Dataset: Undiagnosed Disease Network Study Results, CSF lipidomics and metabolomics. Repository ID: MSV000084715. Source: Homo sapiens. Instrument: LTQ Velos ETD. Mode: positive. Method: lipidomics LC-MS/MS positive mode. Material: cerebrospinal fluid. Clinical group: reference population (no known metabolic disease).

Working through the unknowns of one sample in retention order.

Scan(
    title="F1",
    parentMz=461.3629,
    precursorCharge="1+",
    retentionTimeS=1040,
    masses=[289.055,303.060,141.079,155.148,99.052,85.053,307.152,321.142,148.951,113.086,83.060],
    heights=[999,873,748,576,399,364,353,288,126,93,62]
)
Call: Composition C29H49O4+; not identified further. A better scan would help confirm this. Some main peaks are unassigned, so the spectrum may be mixed.

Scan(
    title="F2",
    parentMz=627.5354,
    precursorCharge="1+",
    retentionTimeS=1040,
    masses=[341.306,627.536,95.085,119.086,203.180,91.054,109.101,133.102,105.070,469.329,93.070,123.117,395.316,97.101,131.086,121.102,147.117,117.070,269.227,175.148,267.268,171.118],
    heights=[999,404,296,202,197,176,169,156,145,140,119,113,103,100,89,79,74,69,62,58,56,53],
    assignment=["C21H41O3+","C41H71O4+ precursor","C7H11+","C9H11+","C15H23+","C7H7+","C8H13+","C10H13+","C8H9+","","C7H9+","C9H15+","C24H43O4+","C7H13+","C10H11+","C9H13+","C11H15+","C9H9+","C20H29+","C13H19+","C18H35O+","C13H15+"]
)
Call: Ion formula probably C41H71O4+.

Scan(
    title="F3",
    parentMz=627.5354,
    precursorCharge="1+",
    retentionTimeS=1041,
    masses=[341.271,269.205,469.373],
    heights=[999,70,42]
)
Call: Composition C41H71O4+; not identified further. A better scan would help confirm this.

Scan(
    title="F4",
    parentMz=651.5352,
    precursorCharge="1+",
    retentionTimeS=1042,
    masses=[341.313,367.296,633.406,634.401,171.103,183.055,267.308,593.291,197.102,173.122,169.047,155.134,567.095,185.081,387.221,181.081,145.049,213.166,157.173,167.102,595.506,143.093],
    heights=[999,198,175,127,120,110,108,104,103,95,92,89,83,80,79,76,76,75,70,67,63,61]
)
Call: Composition C43H71O4+; not identified further. A better scan would help confirm this.

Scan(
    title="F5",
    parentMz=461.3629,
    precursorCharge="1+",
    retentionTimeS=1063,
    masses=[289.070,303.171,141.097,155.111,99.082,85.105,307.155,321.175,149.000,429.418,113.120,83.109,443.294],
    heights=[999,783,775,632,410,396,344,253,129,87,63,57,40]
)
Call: Ion formula probably C29H49O4+. A better scan would help confirm this. Some main peaks are unassigned, so the spectrum may be mixed.

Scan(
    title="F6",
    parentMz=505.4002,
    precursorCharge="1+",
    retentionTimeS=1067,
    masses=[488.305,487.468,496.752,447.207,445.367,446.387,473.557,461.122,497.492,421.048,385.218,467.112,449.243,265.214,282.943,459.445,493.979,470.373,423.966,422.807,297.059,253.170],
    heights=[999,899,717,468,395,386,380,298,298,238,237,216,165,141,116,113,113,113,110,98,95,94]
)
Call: Ion formula probably C30H53N2O4+. A better scan would help confirm this. Some main peaks are unassigned, so the spectrum may be mixed.

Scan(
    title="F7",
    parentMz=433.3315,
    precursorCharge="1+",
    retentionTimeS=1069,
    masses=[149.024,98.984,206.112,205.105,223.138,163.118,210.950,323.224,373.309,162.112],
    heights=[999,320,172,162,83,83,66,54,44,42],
    assignment=["C8H5O3+","","","","","","","","",""]
)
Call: Ion formula probably C27H45O4+. Class: Benzene and substituted derivatives. Estimated probability 0.66.
Structure candidates for C27H44O4 [M+H]+, most likely first: 2-O-decyl 1-O-nonyl benzene-1,2-dicarboxylate, CCCCCCCCCCOC(=O)c1ccccc1C(=O)OCCCCCCCCC: 10%; something else: 90%

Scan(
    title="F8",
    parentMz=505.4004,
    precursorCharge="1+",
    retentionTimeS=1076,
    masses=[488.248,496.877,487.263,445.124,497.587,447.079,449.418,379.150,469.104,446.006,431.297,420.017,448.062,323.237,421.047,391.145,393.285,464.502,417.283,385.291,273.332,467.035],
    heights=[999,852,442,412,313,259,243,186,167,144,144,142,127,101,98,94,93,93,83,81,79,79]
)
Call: Ion formula probably C30H53N2O4+. A better scan would help confirm this. Some main peaks are unassigned, so the spectrum may be mixed.
